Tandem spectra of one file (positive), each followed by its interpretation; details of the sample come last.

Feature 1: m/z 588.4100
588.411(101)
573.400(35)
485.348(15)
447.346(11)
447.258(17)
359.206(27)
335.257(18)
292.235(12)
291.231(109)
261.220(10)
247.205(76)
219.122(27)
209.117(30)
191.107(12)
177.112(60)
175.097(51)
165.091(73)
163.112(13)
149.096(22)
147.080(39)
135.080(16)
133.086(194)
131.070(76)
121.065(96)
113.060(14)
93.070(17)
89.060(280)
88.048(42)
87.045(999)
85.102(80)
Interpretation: Tentatively CCCCCCCCCc1ccc(OCCOCCOCCOCCOCCOCCOCCOC(C)=O)cc1 (C31H54O9, [M+NH4]+). Retention 5.6 min.
Ranked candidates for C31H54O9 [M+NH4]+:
CCCCCCCCCc1ccc(OCCOCCOCCOCCOCCOCCOCCOC(C)=O)cc1 0.63
CCCCCCCCCc1ccc(OCCOCCOCCOCCOCCOCCOCCOCC=O)cc1 0.04
CCCCCCCCCc1ccc(OCCOCCOCCOCCOCCOCCOCCCC(=O)O)cc1 0.04
something else 0.29
Assigned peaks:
588.411 C31H58NO9+ (precursor)
291.231 C19H31O2+
247.205 C17H27O+
175.097 C8H15O4+
165.091 C10H13O2+
131.070 C6H11O3+
121.065 C8H9O+
87.045 C4H7O2+
85.102 C6H13+

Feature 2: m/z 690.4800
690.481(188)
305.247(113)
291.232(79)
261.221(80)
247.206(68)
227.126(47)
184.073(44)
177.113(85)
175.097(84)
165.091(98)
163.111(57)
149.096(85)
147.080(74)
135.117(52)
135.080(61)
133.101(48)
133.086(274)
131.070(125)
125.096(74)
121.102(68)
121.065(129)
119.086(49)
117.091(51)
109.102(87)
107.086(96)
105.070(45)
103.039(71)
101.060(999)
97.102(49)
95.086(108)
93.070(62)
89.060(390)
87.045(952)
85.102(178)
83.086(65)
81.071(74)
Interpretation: Likely formula C36H64O11 ([M+NH4]+, ion C36H68NO11+). Retention 5.7 min.
Ranked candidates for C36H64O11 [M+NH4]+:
CCCCCCCCCc1ccc(OCCOCCOCCOCCOCCOCCOCCOCCOCCC(=O)OCC)cc1 0.10
something else 0.90
Assigned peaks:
690.481 C36H68NO11+ (precursor)
305.247 C20H33O2+
291.232 C19H31O2+
261.221 C18H29O+
247.206 C17H27O+
177.113 C8H17O4+
175.097 C8H15O4+
165.091 C10H13O2+
163.111 C11H15O+
149.096 C10H13O+
147.080 C10H11O+
135.117 C10H15+
131.070 C6H11O3+
121.102 C9H13+
121.065 C8H9O+
119.086 C9H11+
117.091 C6H13O2+
109.102 C8H13+
107.086 C8H11+
105.070 C8H9+
103.039 C4H7O3+
101.060 C5H9O2+
97.102 C7H13+
95.086 C7H11+
93.070 C7H9+
89.060 C4H9O2+
87.045 C4H7O2+
85.102 C6H13+
83.086 C6H11+
81.071 C6H9+

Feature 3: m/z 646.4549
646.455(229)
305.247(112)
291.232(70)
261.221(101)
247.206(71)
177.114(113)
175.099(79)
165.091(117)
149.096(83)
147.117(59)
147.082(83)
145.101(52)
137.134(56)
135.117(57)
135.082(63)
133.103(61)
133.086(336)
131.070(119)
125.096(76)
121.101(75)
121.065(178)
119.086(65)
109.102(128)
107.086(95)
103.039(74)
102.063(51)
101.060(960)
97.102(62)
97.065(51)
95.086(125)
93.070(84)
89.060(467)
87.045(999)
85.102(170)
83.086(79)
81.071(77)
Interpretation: Low-mass fragments fit 149.096 C10H13O+, 147.117 C11H15+, 145.101 C11H13+, 135.117 C10H15+, 131.070 C6H11O3+, 121.101 C9H13+, 121.065 C8H9O+, 119.086 C9H11+, 109.102 C8H13+, 107.086 C8H11+, 103.039 C4H7O3+, 101.060 C5H9O2+, 97.102 C7H13+, 97.065 C6H9O+, 95.086 C7H11+, 93.070 C7H9+, 89.060 C4H9O2+, 87.045 C4H7O2+, 85.102 C6H13+, 83.086 C6H11+, 81.071 C6H9+. Possible markers: 89.060 (polyethylene glycol unit). Tentative formulas, best first: C34H64NO10+ 0.14. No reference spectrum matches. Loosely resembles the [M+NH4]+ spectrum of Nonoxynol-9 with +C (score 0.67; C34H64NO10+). Retention 5.7 min.

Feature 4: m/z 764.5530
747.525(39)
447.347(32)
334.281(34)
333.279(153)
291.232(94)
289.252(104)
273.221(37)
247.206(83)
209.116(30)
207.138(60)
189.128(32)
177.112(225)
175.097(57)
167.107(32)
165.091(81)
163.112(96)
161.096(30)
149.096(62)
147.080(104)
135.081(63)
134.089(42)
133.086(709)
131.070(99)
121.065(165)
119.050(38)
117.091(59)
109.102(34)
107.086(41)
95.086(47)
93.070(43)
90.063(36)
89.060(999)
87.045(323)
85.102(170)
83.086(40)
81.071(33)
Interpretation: Likely formula C40H74O12 ([M+NH4]+, ion C40H78NO12+). Retention 5.7 min.
Ranked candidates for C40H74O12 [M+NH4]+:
CCCCCCCCCCCCc1ccc(OCCOCCOCCOCCOCCOCCOCCOCCOCCOCCOCCO)cc1 (in silico) 0.15
something else 0.85
Assigned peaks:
333.279 C22H37O2+
291.232 C19H31O2+
289.252 C20H33O+
247.206 C17H27O+
207.138 C13H19O2+
177.112 C8H17O4+
175.097 C8H15O4+
165.091 C10H13O2+
163.112 C11H15O+
149.096 C10H13O+
147.080 C10H11O+
131.070 C6H11O3+
121.065 C8H9O+
117.091 C6H13O2+
107.086 C8H11+
95.086 C7H11+
93.070 C7H9+
89.060 C4H9O2+
87.045 C4H7O2+
85.102 C6H13+

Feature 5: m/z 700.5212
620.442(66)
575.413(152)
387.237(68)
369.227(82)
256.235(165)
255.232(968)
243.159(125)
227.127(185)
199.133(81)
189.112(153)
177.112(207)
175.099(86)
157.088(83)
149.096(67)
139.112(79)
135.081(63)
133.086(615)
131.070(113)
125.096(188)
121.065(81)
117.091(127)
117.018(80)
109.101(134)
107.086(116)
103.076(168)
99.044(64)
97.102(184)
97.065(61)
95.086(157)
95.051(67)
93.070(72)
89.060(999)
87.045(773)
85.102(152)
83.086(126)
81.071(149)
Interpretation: Likely formula C35H70O12 ([M+NH4]+, ion C35H74NO12+). This scan alone may not settle the call. Retention 5.8 min.
Ranked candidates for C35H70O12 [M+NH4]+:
CCCCCCCCCCCCCCC(=O)OCCOCCOCCOCCOCCOCCOCCOCCOCCOCCO (in silico) 0.13
something else 0.87
Assigned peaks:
369.227 C20H33O6+
255.232 C16H31O2+
243.159 C13H23O4+
227.127 C12H19O4+
199.133 C11H19O3+
189.112 C9H17O4+
177.112 C8H17O4+
149.096 C10H13O+
139.112 C9H15O+
131.070 C6H11O3+
121.065 C8H9O+
117.091 C6H13O2+
117.018 C4H5O4+
109.101 C8H13+
107.086 C8H11+
103.076 C5H11O2+
99.044 C5H7O2+
97.102 C7H13+
97.065 C6H9O+
95.086 C7H11+
93.070 C7H9+
89.060 C4H9O2+
87.045 C4H7O2+
85.102 C6H13+
83.086 C6H11+
81.071 C6H9+

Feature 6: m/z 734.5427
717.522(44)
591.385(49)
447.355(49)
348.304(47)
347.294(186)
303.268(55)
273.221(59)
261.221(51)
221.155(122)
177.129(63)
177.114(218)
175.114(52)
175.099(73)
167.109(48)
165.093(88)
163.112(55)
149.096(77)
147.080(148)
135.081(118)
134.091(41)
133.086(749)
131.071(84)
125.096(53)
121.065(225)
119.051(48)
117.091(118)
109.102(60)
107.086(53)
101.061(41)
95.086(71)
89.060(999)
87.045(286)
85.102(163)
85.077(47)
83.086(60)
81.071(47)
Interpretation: Low-mass fragments fit 163.112 C11H15O+, 149.096 C10H13O+, 131.071 C6H11O3+, 121.065 C8H9O+, 117.091 C6H13O2+, 109.102 C8H13+, 107.086 C8H11+, 95.086 C7H11+, 89.060 C4H9O2+, 87.045 C4H7O2+, 85.102 C6H13+, 83.086 C6H11+. Possible markers: 89.060 (polyethylene glycol unit). No formula scored well. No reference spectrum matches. Retention 5.8 min.

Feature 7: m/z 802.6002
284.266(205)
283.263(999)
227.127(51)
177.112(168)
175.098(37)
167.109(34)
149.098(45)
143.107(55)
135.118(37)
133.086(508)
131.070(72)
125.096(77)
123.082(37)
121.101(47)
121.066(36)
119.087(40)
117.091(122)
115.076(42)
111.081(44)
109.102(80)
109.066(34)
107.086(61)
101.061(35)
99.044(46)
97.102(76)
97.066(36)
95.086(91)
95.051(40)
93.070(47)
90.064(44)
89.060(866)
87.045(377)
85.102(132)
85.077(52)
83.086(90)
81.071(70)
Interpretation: Low-mass fragments fit 143.107 C8H15O2+, 131.070 C6H11O3+, 117.091 C6H13O2+, 109.102 C8H13+, 107.086 C8H11+, 97.102 C7H13+, 95.086 C7H11+, 89.060 C4H9O2+, 87.045 C4H7O2+, 85.102 C6H13+, 83.086 C6H11+, 81.071 C6H9+. Possible markers: 89.060 (polyethylene glycol unit). No formula scored well. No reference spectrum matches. Retention 5.8 min.

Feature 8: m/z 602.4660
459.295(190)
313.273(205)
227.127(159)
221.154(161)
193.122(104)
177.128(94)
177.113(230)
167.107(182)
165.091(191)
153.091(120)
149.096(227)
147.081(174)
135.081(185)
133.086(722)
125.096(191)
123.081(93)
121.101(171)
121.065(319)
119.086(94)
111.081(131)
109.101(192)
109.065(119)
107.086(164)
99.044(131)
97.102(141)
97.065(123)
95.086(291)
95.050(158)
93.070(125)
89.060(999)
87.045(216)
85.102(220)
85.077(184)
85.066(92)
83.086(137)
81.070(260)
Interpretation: Low-mass fragments fit 149.096 C10H13O+, 121.101 C9H13+, 121.065 C8H9O+, 111.081 C7H11O+, 109.101 C8H13+, 109.065 C7H9O+, 107.086 C8H11+, 99.044 C5H7O2+, 97.102 C7H13+, 97.065 C6H9O+, 95.086 C7H11+, 95.050 C6H7O+, 93.070 C7H9+, 89.060 C4H9O2+, 87.045 C4H7O2+, 85.102 C6H13+, 85.077 C4H9N2+, 83.086 C6H11+, 81.070 C6H9+. Possible markers: 89.060 (polyethylene glycol unit). No formula scored well. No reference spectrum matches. Retention 5.8 min.

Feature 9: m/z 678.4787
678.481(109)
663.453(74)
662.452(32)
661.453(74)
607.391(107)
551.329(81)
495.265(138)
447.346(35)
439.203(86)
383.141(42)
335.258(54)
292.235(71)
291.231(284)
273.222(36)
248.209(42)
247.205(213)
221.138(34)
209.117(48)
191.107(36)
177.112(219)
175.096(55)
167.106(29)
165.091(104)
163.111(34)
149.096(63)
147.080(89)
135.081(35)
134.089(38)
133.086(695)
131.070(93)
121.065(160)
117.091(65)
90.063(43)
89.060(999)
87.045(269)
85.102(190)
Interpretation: [M+NH4]+ of C35H64O11; a weak lead is CCCCCCCCCc1ccc(OCCOCCOCCOCCOCCOCCOCCOCCOCCOCCO)cc1 or something close to it. Retention 6.1 min.
Ranked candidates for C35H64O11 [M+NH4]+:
CCCCCCCCCc1ccc(OCCOCCOCCOCCOCCOCCOCCOCCOCCOCCO)cc1 0.18
CCCCCCC(C)(C)c1ccc(OCCOCCOCCOCCOCCOCCOCCOCCOCCOCCO)cc1 0.14
CC(C)CC(C)CC(C)c1ccc(OCCOCCOCCOCCOCCOCCOCCOCCOCCOCCO)cc1 0.06
something else 0.62
Assigned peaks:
678.481 C35H68NO11+ (precursor)
661.453 C35H65O11+
335.258 C21H35O3+
291.231 C19H31O2+
247.205 C17H27O+
209.117 C12H17O3+
177.112 C8H17O4+
175.096 C8H15O4+
165.091 C10H13O2+
149.096 C10H13O+
147.080 C10H11O+
131.070 C6H11O3+
121.065 C8H9O+
117.091 C6H13O2+
89.060 C4H9O2+
87.045 C4H7O2+
85.102 C6H13+

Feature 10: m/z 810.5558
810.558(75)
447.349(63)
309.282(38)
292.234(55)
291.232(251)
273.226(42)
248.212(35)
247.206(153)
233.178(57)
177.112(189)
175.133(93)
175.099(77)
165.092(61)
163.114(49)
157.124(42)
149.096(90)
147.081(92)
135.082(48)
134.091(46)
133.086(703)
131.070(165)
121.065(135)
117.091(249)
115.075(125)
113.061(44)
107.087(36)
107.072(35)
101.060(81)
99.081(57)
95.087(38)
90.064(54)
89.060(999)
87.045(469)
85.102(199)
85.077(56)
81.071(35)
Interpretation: [M+NH4]+ of C41H76O14; a weak lead is CCCCCCCCCc1ccc(OCCOCCOCCOCCOCCOCCOCCOCCOCCOCCOCCOCCOCCO)cc1 or something close to it. Retention 6.1 min.
Ranked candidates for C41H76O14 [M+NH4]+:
CCCCCCCCCc1ccc(OCCOCCOCCOCCOCCOCCOCCOCCOCCOCCOCCOCCOCCO)cc1 0.23
CCCCCCC(C)(C)c1ccc(OCCOCCOCCOCCOCCOCCOCCOCCOCCOCCOCCOCCOCCO)cc1 0.05
CCC(C)CCC(CC)c1ccc(OCCOCCOCCOCCOCCOCCOCCOCCOCCOCCOCCOCCOCCO)cc1 0.05
CCCCCC(C)(CC)c1ccc(OCCOCCOCCOCCOCCOCCOCCOCCOCCOCCOCCOCCOCCO)cc1 0.03
something else 0.64
Assigned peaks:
810.558 C41H80NO14+ (precursor)
291.232 C19H31O2+
247.206 C17H27O+
177.112 C8H17O4+
175.133 C9H19O3+
165.092 C10H13O2+
149.096 C10H13O+
147.081 C10H11O+
131.070 C6H11O3+
121.065 C8H9O+
117.091 C6H13O2+
115.075 C6H11O2+
101.060 C5H9O2+
99.081 C6H11O+
89.060 C4H9O2+
87.045 C4H7O2+
85.102 C6H13+

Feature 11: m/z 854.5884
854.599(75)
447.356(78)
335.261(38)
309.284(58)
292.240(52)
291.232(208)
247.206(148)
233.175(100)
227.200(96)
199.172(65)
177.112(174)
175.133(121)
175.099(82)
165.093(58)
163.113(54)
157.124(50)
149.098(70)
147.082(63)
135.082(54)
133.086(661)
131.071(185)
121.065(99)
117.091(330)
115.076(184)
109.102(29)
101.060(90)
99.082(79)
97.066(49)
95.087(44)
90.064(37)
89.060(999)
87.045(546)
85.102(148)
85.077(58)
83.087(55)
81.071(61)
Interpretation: [M+NH4]+ of C43H80O15; a weak lead is CCCCCCCCCc1ccc(OCCOCCOCCOCCOCCOCCOCCOCCOCCOCCOCCOCCOCCOCCO)cc1 or something close to it. Retention 6.1 min.
Ranked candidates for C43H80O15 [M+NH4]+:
CCCCCCCCCc1ccc(OCCOCCOCCOCCOCCOCCOCCOCCOCCOCCOCCOCCOCCOCCO)cc1 0.33
CCC(C)CCC(CC)c1ccc(OCCOCCOCCOCCOCCOCCOCCOCCOCCOCCOCCOCCOCCOCCO)cc1 0.06
CCCCCCC(C)(C)c1ccc(OCCOCCOCCOCCOCCOCCOCCOCCOCCOCCOCCOCCOCCOCCO)cc1 0.04
something else 0.57
Assigned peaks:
291.232 C19H31O2+
247.206 C17H27O+
233.175 C12H25O4+
227.200 C14H27O2+
177.112 C8H17O4+
175.133 C9H19O3+
131.071 C6H11O3+
121.065 C8H9O+
117.091 C6H13O2+
115.076 C6H11O2+
101.060 C5H9O2+
89.060 C4H9O2+
87.045 C4H7O2+
85.102 C6H13+

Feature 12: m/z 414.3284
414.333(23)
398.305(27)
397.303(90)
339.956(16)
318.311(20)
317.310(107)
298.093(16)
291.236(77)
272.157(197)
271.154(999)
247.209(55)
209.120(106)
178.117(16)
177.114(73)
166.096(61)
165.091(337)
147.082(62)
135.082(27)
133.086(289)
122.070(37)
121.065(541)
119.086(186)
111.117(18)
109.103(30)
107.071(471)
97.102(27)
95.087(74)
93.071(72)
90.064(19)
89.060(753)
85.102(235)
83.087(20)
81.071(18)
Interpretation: Low-mass fragments fit 121.065 C8H9O+, 119.086 C9H11+, 107.071 C4H11O3+, 89.060 C4H9O2+, 85.102 C6H13+. Possible markers: 89.060 (polyethylene glycol unit). No formula scored well. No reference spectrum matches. Retention 6.1 min.

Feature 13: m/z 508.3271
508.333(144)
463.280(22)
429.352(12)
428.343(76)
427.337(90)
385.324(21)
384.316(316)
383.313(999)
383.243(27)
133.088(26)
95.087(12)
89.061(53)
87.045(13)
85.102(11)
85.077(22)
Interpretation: Ion formula probably C28H46NO7+. The call may need more than this one scan. Retention 6.2 min.

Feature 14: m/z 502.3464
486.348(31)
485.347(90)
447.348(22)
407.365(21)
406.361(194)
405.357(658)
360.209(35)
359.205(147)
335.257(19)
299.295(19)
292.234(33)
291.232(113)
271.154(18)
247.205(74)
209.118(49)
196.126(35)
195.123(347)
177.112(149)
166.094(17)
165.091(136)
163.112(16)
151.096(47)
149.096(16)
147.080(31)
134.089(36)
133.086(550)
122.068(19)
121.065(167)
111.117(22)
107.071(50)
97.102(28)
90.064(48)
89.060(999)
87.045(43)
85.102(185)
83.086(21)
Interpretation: Low-mass fragments fit 121.065 C8H9O+, 107.071 C4H11O3+, 89.060 C4H9O2+, 85.102 C6H13+. Possible markers: 89.060 (polyethylene glycol unit). No formula scored well. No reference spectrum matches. Retention 6.2 min.

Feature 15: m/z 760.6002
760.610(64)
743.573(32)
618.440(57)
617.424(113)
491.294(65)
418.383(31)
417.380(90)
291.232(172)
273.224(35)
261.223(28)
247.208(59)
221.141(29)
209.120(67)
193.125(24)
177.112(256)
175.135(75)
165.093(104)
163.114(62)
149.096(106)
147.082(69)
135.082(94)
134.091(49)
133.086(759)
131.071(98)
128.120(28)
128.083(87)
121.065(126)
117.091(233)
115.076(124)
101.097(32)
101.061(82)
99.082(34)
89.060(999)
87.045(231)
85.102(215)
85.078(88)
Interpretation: Low-mass fragments fit 131.071 C6H11O3+, 121.065 C8H9O+, 117.091 C6H13O2+, 115.076 C6H11O2+, 89.060 C4H9O2+, 87.045 C4H7O2+, 85.102 C6H13+. Possible markers: 89.060 (polyethylene glycol unit). No formula scored well. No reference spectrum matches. Retention 6.3 min.

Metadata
Listed for the study as a whole: Homo sapiens, environmental samples
Acquired on: Orbitrap (Q-Exactive)
Study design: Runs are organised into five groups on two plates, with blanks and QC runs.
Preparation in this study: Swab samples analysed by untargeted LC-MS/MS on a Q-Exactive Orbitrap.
Sample metadata: material: swab
MassIVE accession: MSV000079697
